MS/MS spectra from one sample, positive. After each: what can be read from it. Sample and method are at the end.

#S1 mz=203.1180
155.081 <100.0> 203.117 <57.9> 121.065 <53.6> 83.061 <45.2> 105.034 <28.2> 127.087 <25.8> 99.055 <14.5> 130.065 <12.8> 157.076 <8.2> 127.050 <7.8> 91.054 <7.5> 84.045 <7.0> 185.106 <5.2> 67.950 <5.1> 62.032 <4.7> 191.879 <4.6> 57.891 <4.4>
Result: Ion formula C12H15N2O+; adduct and structure open. A better scan would help confirm this. Retention time: 1.2 min.
Peak assignments: 83.061: C4H7N2+; 84.045: C4H6NO+; 91.054: C7H7+; 99.055: C4H7N2O+; 105.034: C7H5O+ (loss of C5H10N2); 121.065: C8H9O+ (loss of C4H6N2); 127.087: C6H11N2O+ (loss of C6H4); 130.065: C9H8N+ (loss of C3H7NO); 157.076: C10H9N2+ (loss of C2H6O); 203.117: precursor

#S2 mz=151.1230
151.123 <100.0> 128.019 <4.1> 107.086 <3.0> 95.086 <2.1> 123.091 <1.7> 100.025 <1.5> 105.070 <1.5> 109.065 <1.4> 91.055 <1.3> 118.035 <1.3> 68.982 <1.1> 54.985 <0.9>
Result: Best ion formula, uncertain: C9H15N2+. The call may need more than this one scan. Retention time: 1.0 min.

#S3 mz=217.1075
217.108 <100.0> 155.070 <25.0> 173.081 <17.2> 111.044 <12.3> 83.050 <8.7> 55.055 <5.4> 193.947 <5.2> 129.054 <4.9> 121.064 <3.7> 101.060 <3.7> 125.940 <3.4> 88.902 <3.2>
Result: Ion C10H17O5+, likely [M+H]+ of C10H16O5; structure open. Retention time: 1.1 min.
Possible structures (probability): Lactone G (AA-DEG), O=C1CCCCC(=O)OCCOCCO1 as [M+H]+: 0.30; bis(2-hydroxyethyl) hexanedioate, O=C(CCCCC(=O)OCCO)OCCO as [M+H-H2O]+: 0.17; something else: 0.53
Peak assignments: 55.055: C4H7+; 83.050: C5H7O+; 101.060: C5H9O2+; 111.044: C6H7O2+; 121.064: C8H9O+ (loss of C2H8O4); 129.054: C6H9O3+ (loss of C4H8O2); 155.070: C8H11O3+ (loss of C2H6O2); 173.081: C8H13O4+ (loss of C2H4O); 217.108: precursor

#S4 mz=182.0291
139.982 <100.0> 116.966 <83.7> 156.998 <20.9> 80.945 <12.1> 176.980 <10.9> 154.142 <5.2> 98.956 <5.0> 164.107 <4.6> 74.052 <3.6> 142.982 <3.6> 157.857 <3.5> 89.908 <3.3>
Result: Reads as inorganic or metal-containing ion. Retention time: 1.4 min.

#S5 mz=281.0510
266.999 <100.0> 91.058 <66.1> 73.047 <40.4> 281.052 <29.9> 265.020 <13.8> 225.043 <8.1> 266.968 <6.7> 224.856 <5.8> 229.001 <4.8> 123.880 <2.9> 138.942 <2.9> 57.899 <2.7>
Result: Reads as siloxane background ion. Retention time: 1.2 min.

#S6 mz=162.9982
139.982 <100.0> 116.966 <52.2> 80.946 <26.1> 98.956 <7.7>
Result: Reads as inorganic or metal-containing ion. Retention time: 0.9 min.

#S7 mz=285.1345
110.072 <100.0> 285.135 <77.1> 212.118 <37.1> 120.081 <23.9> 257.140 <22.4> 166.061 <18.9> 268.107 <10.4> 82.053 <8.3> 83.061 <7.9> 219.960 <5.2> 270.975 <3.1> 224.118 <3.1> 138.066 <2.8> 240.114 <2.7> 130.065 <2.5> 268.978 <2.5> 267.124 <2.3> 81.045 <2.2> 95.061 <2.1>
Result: [M+H]+ of C15H16N4O2; probably CYCLO(-HIS-PHE), O=C1NC(Cc2cnc[nH]2)C(=O)NC1Cc1ccccc1 or a near isomer. Class: Carboxylic acids and derivatives. Retention time: 1.1 min.
Possible structures (probability): CYCLO(-HIS-PHE), O=C1NC(Cc2cnc[nH]2)C(=O)NC1Cc1ccccc1 as [M+H]+: 0.71; Phe-his, NC(Cc1ccccc1)C(=O)NC(Cc1cnc[nH]1)C(=O)O as [M+H-H2O]+: 0.09; something else: 0.20
Peak assignments: 83.061: C4H7N2+; 110.072: C5H8N3+; 120.081: C8H10N+; 166.061: C7H8N3O2+; 212.118: C13H14N3+ (loss of C2H3NO2); 257.140: C14H17N4O+ (loss of CO); 285.135: precursor

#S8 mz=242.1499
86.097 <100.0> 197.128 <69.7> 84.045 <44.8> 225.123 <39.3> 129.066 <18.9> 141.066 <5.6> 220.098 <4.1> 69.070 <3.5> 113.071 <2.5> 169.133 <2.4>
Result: [M+H]+ of C11H19N3O3; a weak lead is CC(C)CC1NC(=O)C(CCC(N)=O)NC1=O or something close to it. Class: Carboxylic acids and derivatives. Retention time: 1.2 min.
Possible structures for C11H19N3O3 [M+H]+ (probability): CC(C)CC1NC(=O)C(CCC(N)=O)NC1=O: 0.64; 3-(5-butan-2-yl-3,6-dioxopiperazin-2-yl)propanamide, CCC(C)C1NC(=O)C(CCC(N)=O)NC1=O (in silico): 0.03; something else: 0.33
Peak assignments: 84.045: C4H6NO+; 86.097: C5H12N+; 129.066: C5H9N2O2+; 141.066: C6H9N2O2+; 197.128: C10H17N2O2+ (loss of CH3NO); 225.123: C11H17N2O3+ (loss of NH3)

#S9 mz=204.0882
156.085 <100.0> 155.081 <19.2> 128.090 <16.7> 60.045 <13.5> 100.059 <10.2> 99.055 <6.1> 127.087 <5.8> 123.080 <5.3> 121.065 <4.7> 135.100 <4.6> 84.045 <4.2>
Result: Ion formula C8H15N2O2S+; adduct and structure open. What was isolated is the M+1 isotope of that ion. Retention time: 1.0 min.

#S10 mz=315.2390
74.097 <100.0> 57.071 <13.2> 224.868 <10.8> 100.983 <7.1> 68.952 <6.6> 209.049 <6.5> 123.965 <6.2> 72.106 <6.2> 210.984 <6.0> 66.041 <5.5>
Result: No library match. Candidate ion formulas, none certain: C15H31N4O3+ 0.09. By mass alone: 74.097 C4H12N+. Retention time: 1.2 min.

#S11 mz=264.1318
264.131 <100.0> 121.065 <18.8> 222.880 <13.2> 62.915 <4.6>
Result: [M+Na]+ of C11H19N3O3; a weak lead is CC(C)CC1NC(=O)C(CCC(N)=O)NC1=O or something close to it. Another ion of the same compound would help confirm this. Retention time: 1.2 min.
Peak assignments: 121.065: C8H9O+; 264.131: precursor

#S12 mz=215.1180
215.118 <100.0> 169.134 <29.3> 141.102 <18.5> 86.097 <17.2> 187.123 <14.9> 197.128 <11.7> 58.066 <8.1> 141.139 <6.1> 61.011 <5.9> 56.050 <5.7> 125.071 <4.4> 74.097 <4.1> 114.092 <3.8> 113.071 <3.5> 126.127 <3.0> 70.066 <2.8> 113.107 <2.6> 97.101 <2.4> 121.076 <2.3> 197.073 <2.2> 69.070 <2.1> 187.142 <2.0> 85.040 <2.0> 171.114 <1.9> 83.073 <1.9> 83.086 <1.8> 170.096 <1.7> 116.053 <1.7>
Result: Best ion formula, uncertain: C13H15N2O+. Retention time: 1.3 min.

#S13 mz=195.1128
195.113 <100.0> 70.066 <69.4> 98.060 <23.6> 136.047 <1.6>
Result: [M+H]+ of C10H14N2O2; a weak lead is O=C1C2CCCN2C(=O)C2CCCN12 or something close to it. Class: Carboxylic acids and derivatives. Retention time: 0.9 min.
Possible structures for C10H14N2O2 [M+H]+ (probability): O=C1C2CCCN2C(=O)C2CCCN12: 0.61; C=CCC1NC(=O)C2CCCN2C1=O: 0.04; something else: 0.35
Peak assignments: 70.066: C4H8N+; 98.060: C5H8NO+ (loss of C5H7NO); 195.113: precursor

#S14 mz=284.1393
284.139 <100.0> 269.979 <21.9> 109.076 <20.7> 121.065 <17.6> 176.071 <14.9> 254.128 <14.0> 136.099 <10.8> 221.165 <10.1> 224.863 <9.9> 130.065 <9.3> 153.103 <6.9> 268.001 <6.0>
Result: Ion C16H18N3O2+, likely [M+H]+ of C16H17N3O2; structure open. A better scan would help confirm this. Retention time: 1.3 min.
Peak assignments: 109.076: C6H9N2+; 121.065: C8H9O+; 130.065: C9H8N+; 136.099: C8H12N2+•; 153.103: C8H13N2O+; 176.071: C10H10NO2+; 284.139: precursor

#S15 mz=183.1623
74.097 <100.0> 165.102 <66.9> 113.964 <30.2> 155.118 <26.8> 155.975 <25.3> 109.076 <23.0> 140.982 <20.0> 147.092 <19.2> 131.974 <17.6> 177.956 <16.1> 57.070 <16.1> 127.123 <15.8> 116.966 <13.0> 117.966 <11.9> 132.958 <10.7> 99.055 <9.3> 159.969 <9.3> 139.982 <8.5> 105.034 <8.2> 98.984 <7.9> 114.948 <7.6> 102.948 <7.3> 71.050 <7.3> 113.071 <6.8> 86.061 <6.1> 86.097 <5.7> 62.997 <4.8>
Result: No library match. No formula scored well. By mass alone: 109.076 C6H9N2+, 86.097 C5H12N+, 74.097 C4H12N+. Retention time: 0.9 min.

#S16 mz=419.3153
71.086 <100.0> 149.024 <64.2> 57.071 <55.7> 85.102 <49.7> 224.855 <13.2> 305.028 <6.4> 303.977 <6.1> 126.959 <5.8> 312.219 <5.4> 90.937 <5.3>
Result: Ion C26H43O4+, likely [M+H]+ of C26H42O4; structure open. Retention time: 0.9 min.
Possible structures for C26H42O4 [M+H]+ (probability): Diisononyl phthalate, CC(C)CCCCCCOC(=O)c1ccccc1C(=O)OCCCCCCC(C)C: 0.30; Bis(3,5,5-trimethylhexyl) phthalate, CC(CCOC(=O)c1ccccc1C(=O)OCCC(C)CC(C)(C)C)CC(C)(C)C: 0.05; bis(2,4-dimethylheptyl) benzene-1,2-dicarboxylate, CCCC(C)CC(C)COC(=O)c1ccccc1C(=O)OCC(C)CC(C)CCC: 0.03; something else: 0.62
Peak assignments: 57.071: C4H9+; 71.086: C5H11+; 85.102: C6H13+; 149.024: C8H5O3+

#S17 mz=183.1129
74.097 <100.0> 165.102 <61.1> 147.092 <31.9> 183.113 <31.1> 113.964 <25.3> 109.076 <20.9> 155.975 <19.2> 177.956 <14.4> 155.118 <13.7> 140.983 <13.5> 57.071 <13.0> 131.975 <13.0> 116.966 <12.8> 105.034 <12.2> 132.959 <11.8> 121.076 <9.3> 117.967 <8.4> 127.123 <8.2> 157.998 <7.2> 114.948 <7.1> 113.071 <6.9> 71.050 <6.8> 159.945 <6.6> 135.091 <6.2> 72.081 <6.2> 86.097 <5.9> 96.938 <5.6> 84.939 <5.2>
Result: Ion C9H15N2O2+, likely [M+H]+ of C9H14N2O2; structure open. Retention time: 0.9 min.
Peak assignments: 57.071: C4H9+; 71.050: C4H7O+; 72.081: C4H10N+; 74.097: C4H12N+; 86.097: C5H12N+ (loss of C4H3NO2); 105.034: C7H5O+ (loss of C2H10N2O); 109.076: C6H9N2+ (loss of C3H6O2); 113.071: C5H9N2O+ (loss of C4H6O); 121.076: C7H9N2+ (loss of C2H6O2); 127.123: C7H15N2+ (loss of C2O2); 135.091: C8H11N2+ (loss of CH4O2); 147.092: C9H11N2+ (loss of 2 H2O); 155.118: C8H15N2O+ (loss of CO); 165.102: C9H13N2O+ (loss of H2O); 183.113: precursor

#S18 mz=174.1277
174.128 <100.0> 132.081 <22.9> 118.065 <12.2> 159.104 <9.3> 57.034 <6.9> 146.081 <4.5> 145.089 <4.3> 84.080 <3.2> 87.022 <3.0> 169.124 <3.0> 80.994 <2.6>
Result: [M+H]+ of C12H15N, probably 2,2,4-Trimethyl-1,2-dihydroquinoline, CC1=CC(C)(C)Nc2ccccc21. Retention time: 1.1 min.
Possible structures for C12H15N [M+H]+ (probability): 2,2,4-Trimethyl-1,2-dihydroquinoline, CC1=CC(C)(C)Nc2ccccc21: 0.74; something else: 0.26
Peak assignments: 118.065: C8H8N+ (loss of C4H8); 132.081: C9H10N+ (loss of C3H6); 145.089: C10H11N+•; 159.104: C11H13N+•; 174.128: precursor

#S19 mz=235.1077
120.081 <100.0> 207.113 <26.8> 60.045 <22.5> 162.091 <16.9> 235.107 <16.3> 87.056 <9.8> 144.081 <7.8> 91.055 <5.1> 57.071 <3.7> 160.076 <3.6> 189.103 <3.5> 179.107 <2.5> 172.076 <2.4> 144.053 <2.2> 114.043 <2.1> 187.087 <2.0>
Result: [M+H]+ of C12H14N2O3; a weak lead is CYCLO(-PHE-SER), O=C1NC(Cc2ccccc2)C(=O)NC1CO or something close to it. Class: Carboxylic acids and derivatives. Retention time: 1.2 min.
Possible structures (probability): CYCLO(-PHE-SER), O=C1NC(Cc2ccccc2)C(=O)NC1CO as [M+H]+: 0.62; Ser-phe, NC(CO)C(=O)NC(Cc1ccccc1)C(=O)O as [M+H-H2O]+: 0.06; something else: 0.32
Peak assignments: 60.045: C2H6NO+; 87.056: C3H7N2O+; 91.055: C7H7+; 120.081: C8H10N+; 144.081: C10H10N+ (loss of C2H5NO3); 162.091: C10H12NO+ (loss of C2H3NO2); 207.113: C11H15N2O2+ (loss of CO); 235.107: precursor

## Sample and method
Species: Escherichia coli
Acquired on: Q Exactive HF
Preparation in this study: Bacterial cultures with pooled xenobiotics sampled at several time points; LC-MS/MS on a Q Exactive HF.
Sample metadata: method: Q Exactive HF; time: time point 9; treatment: control (no xenobiotics)
Title: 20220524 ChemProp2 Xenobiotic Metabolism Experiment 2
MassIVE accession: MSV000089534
